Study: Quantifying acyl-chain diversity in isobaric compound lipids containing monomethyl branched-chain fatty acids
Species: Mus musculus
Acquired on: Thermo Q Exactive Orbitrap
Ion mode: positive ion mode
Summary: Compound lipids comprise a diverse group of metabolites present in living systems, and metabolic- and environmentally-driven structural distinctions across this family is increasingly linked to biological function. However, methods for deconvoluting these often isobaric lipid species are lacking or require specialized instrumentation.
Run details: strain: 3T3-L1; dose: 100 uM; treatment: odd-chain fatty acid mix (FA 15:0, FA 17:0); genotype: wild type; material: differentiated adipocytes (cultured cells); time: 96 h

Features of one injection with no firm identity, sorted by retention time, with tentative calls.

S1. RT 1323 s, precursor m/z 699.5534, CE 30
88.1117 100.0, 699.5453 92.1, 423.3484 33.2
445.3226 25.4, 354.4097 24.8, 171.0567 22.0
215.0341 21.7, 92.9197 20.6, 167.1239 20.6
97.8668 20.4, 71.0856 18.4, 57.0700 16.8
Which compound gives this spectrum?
Fragments with one fitting formula: 88.1117 C5H14N+, 71.0856 C5H11+, 57.0700 C4H9+.

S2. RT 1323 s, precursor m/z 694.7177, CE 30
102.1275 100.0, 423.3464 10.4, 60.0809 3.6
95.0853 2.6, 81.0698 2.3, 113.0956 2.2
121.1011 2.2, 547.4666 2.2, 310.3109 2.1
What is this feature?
Fragments with one fitting formula: 102.1275 C6H16N+. Ranked ion formulas (unconfirmed): C44H92N3O2+ (score 0.18, explains 84%).

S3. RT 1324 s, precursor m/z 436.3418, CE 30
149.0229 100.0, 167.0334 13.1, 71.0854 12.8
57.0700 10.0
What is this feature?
Ion C26H46NO4+, likely [M+NH4]+ of C26H42O4; structure open. Class: Benzene and substituted derivatives. (p = 0.93).
Candidates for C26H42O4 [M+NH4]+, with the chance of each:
Dinonyl phthalate, CCCCCCCCCOC(=O)c1ccccc1C(=O)OCCCCCCCCC, p=11%
Octyl decyl phthalate, CCCCCCCCCCOC(=O)c1ccccc1C(=O)OCCCCCCCC, p=5%
1-O-heptyl 2-O-undecyl benzene-1,2-dicarboxylate, CCCCCCCCCCCOC(=O)c1ccccc1C(=O)OCCCCCCC, p=4%
bis(2-ethylheptyl) benzene-1,2-dicarboxylate, CCCCCC(CC)COC(=O)c1ccccc1C(=O)OCC(CC)CCCCC, p=3%
something else, p=77%
Fragment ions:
m/z 57.0700 C4H9+
m/z 71.0854 C5H11+
m/z 149.0229 C8H5O3+
m/z 167.0334 C8H7O4+

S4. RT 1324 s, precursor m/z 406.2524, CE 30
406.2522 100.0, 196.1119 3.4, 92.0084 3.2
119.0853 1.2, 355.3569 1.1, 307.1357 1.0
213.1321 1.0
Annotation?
Likely diAMS, CC(C)(c1ccccc1)c1ccc(Nc2ccc(C(C)(C)c3ccccc3)cc2)cc1 or a close isomer (C30H31N, [M+H]+). Class: Benzene and substituted derivatives. (p = 0.78).
Candidates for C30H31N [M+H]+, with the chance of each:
diAMS, CC(C)(c1ccccc1)c1ccc(Nc2ccc(C(C)(C)c3ccccc3)cc2)cc1, p=26%
Cc1ccc(N(c2ccc(C)cc2)c2ccc(-c3ccc(C(C)(C)C)cc3)cc2)cc1, p=3%
CCCCc1ccc(-c2ccc(N(c3ccc(C)cc3)c3ccc(C)cc3)cc2)cc1, p=3%
something else, p=68%
Fragment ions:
m/z 119.0853 C9H11+
m/z 196.1119 C14H14N+
m/z 307.1357 C23H17N+•
m/z 406.2522 C30H32N+ (precursor)

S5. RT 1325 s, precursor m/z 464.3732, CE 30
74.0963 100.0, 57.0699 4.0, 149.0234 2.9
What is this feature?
Tentative composition C28H50NO4+. (p = 0.78).
Fragment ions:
m/z 74.0963 C4H12N+

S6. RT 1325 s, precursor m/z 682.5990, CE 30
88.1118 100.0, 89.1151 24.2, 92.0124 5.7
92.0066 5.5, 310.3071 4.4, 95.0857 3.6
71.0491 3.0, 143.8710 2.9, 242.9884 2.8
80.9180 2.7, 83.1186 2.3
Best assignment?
Tentative composition C41H80NO6+. This scan alone may not settle the call. (p = 0.83)

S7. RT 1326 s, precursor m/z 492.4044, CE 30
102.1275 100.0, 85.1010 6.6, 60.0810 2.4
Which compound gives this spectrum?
Tentative composition C30H54NO4+. (p = 0.81).
Fragment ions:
m/z 85.1010 C6H13+

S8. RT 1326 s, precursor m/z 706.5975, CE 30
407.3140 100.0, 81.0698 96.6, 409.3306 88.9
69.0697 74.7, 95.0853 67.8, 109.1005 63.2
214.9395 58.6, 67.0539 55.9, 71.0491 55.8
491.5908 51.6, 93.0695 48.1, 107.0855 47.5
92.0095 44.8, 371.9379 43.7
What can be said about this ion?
Tentative composition C43H80NO6+.
Fragment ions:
m/z 67.0539 C5H7+
m/z 69.0697 C5H9+
m/z 71.0491 C4H7O+
m/z 81.0698 C6H9+
m/z 93.0695 C7H9+
m/z 95.0853 C7H11+
m/z 107.0855 C8H11+
m/z 109.1005 C8H13+
m/z 407.3140 C25H43O4+
m/z 409.3306 C25H45O4+

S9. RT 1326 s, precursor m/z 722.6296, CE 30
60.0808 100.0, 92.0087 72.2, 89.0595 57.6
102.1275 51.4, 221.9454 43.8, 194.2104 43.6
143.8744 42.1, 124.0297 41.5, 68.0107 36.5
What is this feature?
Tentative composition C44H84NO6+. Another ion of the same compound would help confirm this. (p = 0.71).
Fragment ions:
m/z 60.0808 C3H10N+
m/z 102.1275 C6H16N+

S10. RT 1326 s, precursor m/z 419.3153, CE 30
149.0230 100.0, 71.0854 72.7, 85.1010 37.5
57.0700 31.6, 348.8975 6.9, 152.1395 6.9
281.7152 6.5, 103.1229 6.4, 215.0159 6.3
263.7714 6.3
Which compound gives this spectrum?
Ion C26H43O4+, likely [M+H]+ of C26H42O4; structure open. Class: Benzene and substituted derivatives. (p = 0.97).
Candidates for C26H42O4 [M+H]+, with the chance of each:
Diisononyl phthalate, CC(C)CCCCCCOC(=O)c1ccccc1C(=O)OCCCCCCC(C)C, p=30%
Bis(3,5,5-trimethylhexyl) phthalate, CC(CCOC(=O)c1ccccc1C(=O)OCCC(C)CC(C)(C)C)CC(C)(C)C, p=5%
bis(2,4-dimethylheptyl) benzene-1,2-dicarboxylate, CCCC(C)CC(C)COC(=O)c1ccccc1C(=O)OCC(C)CC(C)CCC, p=3%
something else, p=62%
Fragment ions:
m/z 57.0700 C4H9+
m/z 71.0854 C5H11+
m/z 85.1010 C6H13+
m/z 149.0230 C8H5O3+

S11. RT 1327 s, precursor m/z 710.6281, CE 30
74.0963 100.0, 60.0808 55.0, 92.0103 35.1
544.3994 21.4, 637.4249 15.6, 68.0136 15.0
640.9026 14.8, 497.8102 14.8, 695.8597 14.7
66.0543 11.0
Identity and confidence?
Tentative composition C43H84NO6+. This scan alone may not settle the call. (p = 0.79)

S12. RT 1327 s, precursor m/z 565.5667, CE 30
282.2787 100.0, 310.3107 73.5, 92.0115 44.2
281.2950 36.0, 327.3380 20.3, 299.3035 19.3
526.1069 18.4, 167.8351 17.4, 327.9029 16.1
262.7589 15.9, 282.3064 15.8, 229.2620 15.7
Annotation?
[M+H]+ of C36H72N2O2; a weak lead is N-[2-(hexadecanoylamino)ethyl]octadecanamide, CCCCCCCCCCCCCCCCCC(=O)NCCNC(=O)CCCCCCCCCCCCCCC or something close to it. This scan alone may not settle the call. (p = 0.69).
Candidates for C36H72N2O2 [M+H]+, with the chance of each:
N-[2-(hexadecanoylamino)ethyl]octadecanamide, CCCCCCCCCCCCCCCCCC(=O)NCCNC(=O)CCCCCCCCCCCCCCC, p=69%
something else, p=31%
Fragment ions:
m/z 281.2950 C18H37N2+
m/z 282.2787 C18H36NO+
m/z 310.3107 C20H40NO+

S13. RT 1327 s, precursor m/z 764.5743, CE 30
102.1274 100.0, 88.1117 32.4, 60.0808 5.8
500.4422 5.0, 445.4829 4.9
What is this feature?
Fragments with one fitting formula: 102.1274 C6H16N+, 88.1117 C5H14N+, 60.0808 C3H10N+.

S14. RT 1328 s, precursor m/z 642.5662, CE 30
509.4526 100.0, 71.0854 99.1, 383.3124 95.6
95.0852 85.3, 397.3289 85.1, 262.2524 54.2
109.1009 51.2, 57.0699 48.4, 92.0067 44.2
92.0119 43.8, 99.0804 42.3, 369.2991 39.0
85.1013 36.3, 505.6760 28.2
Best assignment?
Composition C38H76NO6+; not identified further. Class: Glycerolipids. (p = 1.00).
Fragment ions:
m/z 57.0699 C4H9+
m/z 71.0854 C5H11+
m/z 85.1013 C6H13+
m/z 95.0852 C7H11+
m/z 99.0804 C6H11O+
m/z 109.1009 C8H13+
m/z 262.2524 C18H32N+
m/z 369.2991 C22H41O4+
m/z 397.3289 C24H45O4+

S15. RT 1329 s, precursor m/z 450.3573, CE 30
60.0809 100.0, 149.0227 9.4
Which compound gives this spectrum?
Composition C27H48NO4+; not identified further. This scan alone may not settle the call. (p = 0.95).
Fragment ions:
m/z 60.0809 C3H10N+
m/z 149.0227 C8H5O3+

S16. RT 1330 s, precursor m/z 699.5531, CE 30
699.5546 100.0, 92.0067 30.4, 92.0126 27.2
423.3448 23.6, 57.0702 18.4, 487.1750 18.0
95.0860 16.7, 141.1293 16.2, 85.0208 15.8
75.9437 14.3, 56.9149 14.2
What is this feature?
Composition C42H76NaO6+; not identified further. This scan alone may not settle the call.

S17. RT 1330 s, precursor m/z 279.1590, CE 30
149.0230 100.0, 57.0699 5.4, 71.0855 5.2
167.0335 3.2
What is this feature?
Tentatively MEHP, CCCCC(CC)COC(=O)c1ccccc1C(=O)O (C16H22O4, [M+H]+). Class: Benzene and substituted derivatives. (p = 0.66).
Candidates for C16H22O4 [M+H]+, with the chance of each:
MEHP, CCCCC(CC)COC(=O)c1ccccc1C(=O)O, p=66%
Octyl hydrogen phthalate, CCCCCCCCOC(=O)c1ccccc1C(=O)O, p=4%
something else, p=30%
Fragment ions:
m/z 57.0699 C4H9+
m/z 71.0855 C5H11+
m/z 149.0230 C8H5O3+

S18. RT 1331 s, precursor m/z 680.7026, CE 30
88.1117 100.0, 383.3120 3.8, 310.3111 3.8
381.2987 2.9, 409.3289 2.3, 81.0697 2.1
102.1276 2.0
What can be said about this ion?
Fragments with one fitting formula: 88.1117 C5H14N+. Ranked ion formulas (unconfirmed): C43H90N3O2+ (score 0.24, explains 63%).

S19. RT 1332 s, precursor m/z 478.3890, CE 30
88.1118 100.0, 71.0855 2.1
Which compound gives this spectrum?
Tentative composition C29H52NO4+. (p = 0.81).
Fragment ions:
m/z 88.1118 C5H14N+

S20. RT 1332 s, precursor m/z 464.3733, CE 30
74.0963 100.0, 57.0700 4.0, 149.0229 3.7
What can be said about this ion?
Tentative composition C28H50NO4+. (p = 0.78).
Fragment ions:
m/z 74.0963 C4H12N+

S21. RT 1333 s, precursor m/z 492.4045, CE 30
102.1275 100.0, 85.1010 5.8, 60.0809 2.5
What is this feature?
Tentative composition C30H54NO4+. (p = 0.81).
Fragment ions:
m/z 85.1010 C6H13+

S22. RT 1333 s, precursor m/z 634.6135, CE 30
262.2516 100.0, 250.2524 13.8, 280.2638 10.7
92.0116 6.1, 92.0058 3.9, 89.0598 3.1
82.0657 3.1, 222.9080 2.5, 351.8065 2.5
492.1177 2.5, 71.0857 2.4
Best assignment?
A weak lead: Cer 41:2;O2, C41H79NO3, [M+H]+. (p = 0.65).
Fragment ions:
m/z 250.2524 C17H32N+
m/z 262.2516 C18H32N+
m/z 280.2638 C18H34NO+

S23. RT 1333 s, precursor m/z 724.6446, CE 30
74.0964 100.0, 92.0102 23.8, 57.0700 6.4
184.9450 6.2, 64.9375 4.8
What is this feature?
Fragments with one fitting formula: 74.0964 C4H12N+, 57.0700 C4H9+. Ranked ion formulas (unconfirmed): C44H86NO6+ (score 0.84, explains 79%).

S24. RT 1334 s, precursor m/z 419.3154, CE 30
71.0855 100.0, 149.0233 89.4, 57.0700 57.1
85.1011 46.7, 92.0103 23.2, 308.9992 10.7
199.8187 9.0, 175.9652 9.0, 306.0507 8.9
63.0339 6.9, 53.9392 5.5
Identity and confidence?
Ion C26H43O4+, likely [M+H]+ of C26H42O4; structure open. Class: Benzene and substituted derivatives. (p = 0.96).
Candidates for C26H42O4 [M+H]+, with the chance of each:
Diisononyl phthalate, CC(C)CCCCCCOC(=O)c1ccccc1C(=O)OCCCCCCC(C)C, p=30%
Bis(3,5,5-trimethylhexyl) phthalate, CC(CCOC(=O)c1ccccc1C(=O)OCCC(C)CC(C)(C)C)CC(C)(C)C, p=5%
bis(2,4-dimethylheptyl) benzene-1,2-dicarboxylate, CCCC(C)CC(C)COC(=O)c1ccccc1C(=O)OCC(C)CC(C)CCC, p=3%
something else, p=62%
Fragment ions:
m/z 57.0700 C4H9+
m/z 71.0855 C5H11+
m/z 85.1011 C6H13+
m/z 149.0233 C8H5O3+

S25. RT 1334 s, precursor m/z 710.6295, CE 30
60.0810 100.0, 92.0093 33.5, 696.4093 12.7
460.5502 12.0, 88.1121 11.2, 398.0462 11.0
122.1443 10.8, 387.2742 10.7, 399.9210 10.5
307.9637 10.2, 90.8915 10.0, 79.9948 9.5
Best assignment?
Tentative composition C43H84NO6+. This scan alone may not settle the call. (p = 0.79).
Fragment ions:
m/z 387.2742 C21H39O6+

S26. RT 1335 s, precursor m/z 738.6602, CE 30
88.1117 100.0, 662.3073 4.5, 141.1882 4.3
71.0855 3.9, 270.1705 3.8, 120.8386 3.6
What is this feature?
Tentative composition C45H88NO6+. This scan alone may not settle the call. (p = 0.71)

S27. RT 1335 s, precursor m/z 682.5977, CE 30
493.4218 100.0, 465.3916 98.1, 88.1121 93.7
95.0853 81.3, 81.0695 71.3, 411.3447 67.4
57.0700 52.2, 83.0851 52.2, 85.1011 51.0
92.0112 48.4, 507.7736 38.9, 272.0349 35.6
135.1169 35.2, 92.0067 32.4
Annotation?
Composition C41H80NO6+; not identified further. Class: Glycerolipids. (p = 1.00).
Fragment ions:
m/z 57.0700 C4H9+
m/z 81.0695 C6H9+
m/z 83.0851 C6H11+
m/z 85.1011 C6H13+
m/z 95.0853 C7H11+
m/z 135.1169 C10H15+
m/z 411.3447 C25H47O4+
m/z 465.3916 C29H53O4+

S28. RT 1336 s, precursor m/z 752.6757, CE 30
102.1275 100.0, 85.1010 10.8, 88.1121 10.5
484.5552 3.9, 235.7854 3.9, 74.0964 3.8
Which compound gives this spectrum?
Tentative composition C46H90NO6+. This scan alone may not settle the call. (p = 0.78).
Fragment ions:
m/z 85.1010 C6H13+

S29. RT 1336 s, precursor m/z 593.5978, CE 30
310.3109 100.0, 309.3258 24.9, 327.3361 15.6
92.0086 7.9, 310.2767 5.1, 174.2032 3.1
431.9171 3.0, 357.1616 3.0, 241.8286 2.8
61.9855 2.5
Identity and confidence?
Likely CCCCCCCCCCCCCCCCCC(=O)NCCNC(=O)CCCCCCCCCCCCCCCCC or a close isomer (C38H76N2O2, [M+H]+). Class: Fatty Acyls. (p = 0.74).
Candidates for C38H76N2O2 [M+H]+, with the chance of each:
CCCCCCCCCCCCCCCCCC(=O)NCCNC(=O)CCCCCCCCCCCCCCCCC, p=74%
something else, p=26%
Fragment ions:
m/z 309.3258 C20H41N2+
m/z 310.3109 C20H40NO+
m/z 327.3361 C20H43N2O+
